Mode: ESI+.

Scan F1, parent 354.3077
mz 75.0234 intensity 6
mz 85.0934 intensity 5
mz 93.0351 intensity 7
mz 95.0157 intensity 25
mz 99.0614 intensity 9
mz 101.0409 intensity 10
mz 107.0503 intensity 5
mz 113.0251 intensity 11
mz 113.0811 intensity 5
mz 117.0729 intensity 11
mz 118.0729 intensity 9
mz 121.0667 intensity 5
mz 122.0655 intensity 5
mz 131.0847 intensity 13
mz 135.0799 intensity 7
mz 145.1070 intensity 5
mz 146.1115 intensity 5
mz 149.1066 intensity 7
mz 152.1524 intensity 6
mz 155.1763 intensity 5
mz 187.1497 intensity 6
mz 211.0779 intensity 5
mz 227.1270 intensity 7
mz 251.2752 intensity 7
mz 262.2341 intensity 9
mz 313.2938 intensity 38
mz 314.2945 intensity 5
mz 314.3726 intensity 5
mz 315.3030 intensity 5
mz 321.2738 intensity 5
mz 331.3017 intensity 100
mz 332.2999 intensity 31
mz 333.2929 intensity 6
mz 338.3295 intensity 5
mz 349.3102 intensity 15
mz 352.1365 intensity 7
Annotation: Small ions: 149.1066 C9H13N2+, 131.0847 C10H11+, 113.0811 C4H9N4+. No formula scored well. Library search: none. Retention 439 s.

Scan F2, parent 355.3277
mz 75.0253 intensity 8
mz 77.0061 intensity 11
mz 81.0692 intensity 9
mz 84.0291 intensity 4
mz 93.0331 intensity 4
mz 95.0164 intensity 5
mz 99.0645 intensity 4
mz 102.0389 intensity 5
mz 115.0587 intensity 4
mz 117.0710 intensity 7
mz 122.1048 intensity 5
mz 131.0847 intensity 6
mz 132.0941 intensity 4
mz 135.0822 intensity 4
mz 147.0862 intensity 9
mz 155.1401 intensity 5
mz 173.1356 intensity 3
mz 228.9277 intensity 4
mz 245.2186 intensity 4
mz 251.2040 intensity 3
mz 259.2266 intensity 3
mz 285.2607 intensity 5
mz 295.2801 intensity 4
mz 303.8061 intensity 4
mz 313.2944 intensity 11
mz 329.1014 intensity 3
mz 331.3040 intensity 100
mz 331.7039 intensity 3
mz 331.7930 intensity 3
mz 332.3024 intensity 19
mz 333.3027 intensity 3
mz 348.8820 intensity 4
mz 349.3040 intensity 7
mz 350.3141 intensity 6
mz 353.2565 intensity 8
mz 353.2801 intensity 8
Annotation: Small ions: 131.0847 C10H11+, 81.0692 C6H9+. No formula scored well. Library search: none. Retention 447 s.

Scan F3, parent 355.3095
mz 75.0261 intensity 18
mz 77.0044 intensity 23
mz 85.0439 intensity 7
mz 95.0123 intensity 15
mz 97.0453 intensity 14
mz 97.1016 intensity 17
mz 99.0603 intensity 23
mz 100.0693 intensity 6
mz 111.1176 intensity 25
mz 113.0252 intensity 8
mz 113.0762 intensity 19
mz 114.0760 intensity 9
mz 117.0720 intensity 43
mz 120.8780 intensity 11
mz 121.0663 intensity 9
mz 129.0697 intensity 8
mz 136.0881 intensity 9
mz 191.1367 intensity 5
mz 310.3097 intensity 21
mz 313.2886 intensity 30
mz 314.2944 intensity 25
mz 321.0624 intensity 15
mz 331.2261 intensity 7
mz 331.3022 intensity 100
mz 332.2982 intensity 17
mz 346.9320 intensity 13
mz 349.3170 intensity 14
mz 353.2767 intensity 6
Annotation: Small ions: 129.0697 C10H9+, 111.1176 C8H15+, 97.1016 C7H13+, 95.0123 C5H3O2+. No formula scored well. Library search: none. Retention 449 s.

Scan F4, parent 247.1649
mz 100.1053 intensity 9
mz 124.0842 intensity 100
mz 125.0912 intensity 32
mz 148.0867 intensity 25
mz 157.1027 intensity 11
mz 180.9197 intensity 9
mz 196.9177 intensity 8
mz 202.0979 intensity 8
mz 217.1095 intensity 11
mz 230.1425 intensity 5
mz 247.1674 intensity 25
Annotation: Ion formula probably C12H19N6+. This scan alone may not settle the call. Much of the strong signal is not assigned to this ion. Retention 451 s.

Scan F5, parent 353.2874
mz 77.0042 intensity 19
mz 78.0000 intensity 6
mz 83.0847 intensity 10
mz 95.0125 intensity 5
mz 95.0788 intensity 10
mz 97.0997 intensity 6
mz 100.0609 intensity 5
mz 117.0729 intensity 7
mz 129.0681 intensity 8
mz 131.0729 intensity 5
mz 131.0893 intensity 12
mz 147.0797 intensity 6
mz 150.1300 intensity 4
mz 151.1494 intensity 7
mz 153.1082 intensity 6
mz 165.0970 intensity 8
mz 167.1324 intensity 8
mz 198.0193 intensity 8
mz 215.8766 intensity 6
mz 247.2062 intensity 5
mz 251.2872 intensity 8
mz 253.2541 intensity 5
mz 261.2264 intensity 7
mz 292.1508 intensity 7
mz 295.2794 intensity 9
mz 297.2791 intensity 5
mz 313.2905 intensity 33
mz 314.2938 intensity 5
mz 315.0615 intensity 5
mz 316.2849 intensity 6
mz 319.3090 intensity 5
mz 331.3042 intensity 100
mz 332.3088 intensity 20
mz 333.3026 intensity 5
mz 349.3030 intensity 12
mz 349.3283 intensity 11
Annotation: Small ions: 95.0125 C5H3O2+, 83.0847 C6H11+. No formula scored well. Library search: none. Retention 458 s.

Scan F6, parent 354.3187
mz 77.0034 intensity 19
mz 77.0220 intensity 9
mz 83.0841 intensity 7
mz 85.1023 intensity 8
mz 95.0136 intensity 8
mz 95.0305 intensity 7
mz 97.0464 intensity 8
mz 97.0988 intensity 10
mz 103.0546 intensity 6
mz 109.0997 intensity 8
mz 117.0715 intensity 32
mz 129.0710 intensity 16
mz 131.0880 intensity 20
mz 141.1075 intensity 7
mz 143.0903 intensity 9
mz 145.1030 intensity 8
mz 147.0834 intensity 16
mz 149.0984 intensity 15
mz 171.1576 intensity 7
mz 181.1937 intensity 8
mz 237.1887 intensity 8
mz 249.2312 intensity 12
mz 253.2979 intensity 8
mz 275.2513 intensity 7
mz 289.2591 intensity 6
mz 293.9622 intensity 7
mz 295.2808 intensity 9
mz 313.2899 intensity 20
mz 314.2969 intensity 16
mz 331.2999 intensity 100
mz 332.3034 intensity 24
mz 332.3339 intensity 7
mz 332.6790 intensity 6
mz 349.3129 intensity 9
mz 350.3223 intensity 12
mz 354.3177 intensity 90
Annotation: Small ions: 103.0546 C8H7+, 95.0136 C5H3O2+. No formula scored well. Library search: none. Retention 459 s.

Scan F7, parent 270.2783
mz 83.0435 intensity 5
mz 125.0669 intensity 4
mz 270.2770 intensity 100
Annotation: The ion is C17H36NO+. This scan alone may not settle the call. Retention 461 s.

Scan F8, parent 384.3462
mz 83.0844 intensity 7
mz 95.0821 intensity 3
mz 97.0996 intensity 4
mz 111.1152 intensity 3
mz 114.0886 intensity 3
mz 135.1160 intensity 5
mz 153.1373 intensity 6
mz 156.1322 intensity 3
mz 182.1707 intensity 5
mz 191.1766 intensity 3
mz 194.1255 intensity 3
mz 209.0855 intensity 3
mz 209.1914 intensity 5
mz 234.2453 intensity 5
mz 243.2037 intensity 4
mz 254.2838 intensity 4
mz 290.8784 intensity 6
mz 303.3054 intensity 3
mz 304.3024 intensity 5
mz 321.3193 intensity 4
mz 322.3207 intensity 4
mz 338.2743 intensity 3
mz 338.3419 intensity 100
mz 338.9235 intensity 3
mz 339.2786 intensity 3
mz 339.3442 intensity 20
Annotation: Ion C23H46NO3+, likely [M+H]+ of C23H45NO3; structure open. Retention 466 s.
Candidates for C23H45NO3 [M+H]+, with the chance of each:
2-amino-8-oxotricosanoic acid, CCCCCCCCCCCCCCCC(=O)CCCCCC(N)C(=O)O (18%)
none of these (82%)
Fragment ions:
m/z 338.3419 C22H44NO+ (loss of CH2O2)
m/z 254.2838 C17H36N+ (loss of C6H10O3)
m/z 135.1160 C10H15+
m/z 83.0844 C6H11+

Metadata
MS platform: maXis
Study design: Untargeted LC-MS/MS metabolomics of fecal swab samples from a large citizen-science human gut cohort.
Run type: blank
Dataset: AmericanGut3K dataset
Repository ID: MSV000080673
